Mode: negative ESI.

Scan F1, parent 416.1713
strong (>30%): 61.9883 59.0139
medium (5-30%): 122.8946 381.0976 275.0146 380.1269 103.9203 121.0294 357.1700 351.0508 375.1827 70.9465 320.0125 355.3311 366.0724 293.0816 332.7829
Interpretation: Tentative composition C22H26NO7-. Energy setting: 27.5.
Peak assignments: 59.0139 = C2H3O2-; 121.0294 = C7H5O2-; 380.1269 = C22H20O6-•

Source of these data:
Source given for the study: Rostellularia procumbens
MS platform: Q Exactive
Project: Reference metabolome of Rostellularia procumbens, several tissues, redundant spectra removed
